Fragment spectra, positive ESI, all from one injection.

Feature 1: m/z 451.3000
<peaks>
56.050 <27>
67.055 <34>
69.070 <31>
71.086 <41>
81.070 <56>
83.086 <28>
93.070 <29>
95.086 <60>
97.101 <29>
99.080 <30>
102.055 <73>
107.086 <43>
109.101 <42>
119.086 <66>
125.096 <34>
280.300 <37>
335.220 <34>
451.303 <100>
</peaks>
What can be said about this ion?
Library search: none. Formula candidates: C25H43N2O3S+ (95% of fragment height); C21H43N2O8+ (96% of fragment height). By mass alone: 119.086 C9H11+, 109.101 C8H13+, 107.086 C8H11+, 102.055 C4H8NO2+, 97.101 C7H13+, 95.086 C7H11+, 93.070 C7H9+, 83.086 C6H11+, 81.070 C6H9+, 71.086 C5H11+, 69.070 C5H9+, 67.055 C5H7+, 56.050 C3H6N+. Observed at 5.3 min.

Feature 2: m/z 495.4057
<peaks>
69.070 <27> = C5H9+
81.070 <47> = C6H9+
83.086 <26> = C6H11+
93.070 <36> = C7H9+
95.086 <61> = C7H11+
98.984 <54>
104.107 <29>
107.086 <42> = C8H11+
109.101 <56> = C8H13+
121.101 <38>
123.117 <25> = C9H15+
125.096 <49>
127.112 <44> = C8H15O+
133.101 <25>
135.117 <35>
149.133 <32> = C11H17+
155.010 <100>
184.073 <28> = C9H12O4+•
</peaks>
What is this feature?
Best ion formula, uncertain: C30H55O5+. Observed at 5.3 min.

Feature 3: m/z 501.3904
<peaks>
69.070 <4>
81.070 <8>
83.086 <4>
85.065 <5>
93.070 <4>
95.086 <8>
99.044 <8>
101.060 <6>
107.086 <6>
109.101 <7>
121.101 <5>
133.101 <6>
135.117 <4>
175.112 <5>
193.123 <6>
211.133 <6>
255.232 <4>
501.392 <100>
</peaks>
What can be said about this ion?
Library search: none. No formula scored well. By mass alone: 109.101 C8H13+, 107.086 C8H11+, 101.060 C5H9O2+, 99.044 C5H7O2+, 95.086 C7H11+, 93.070 C7H9+, 85.065 C5H9O+, 83.086 C6H11+, 81.070 C6H9+, 69.070 C5H9+. Observed at 5.5 min.

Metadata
Sample origin: Homo sapiens
Acquired on: Q Exactive
This injection: method: C18 positive ESI, Q Exactive; material: feces; clinical group: healthy; extract: ethanol-water (9:1)
Study: Amerindians UrbanizationGradient
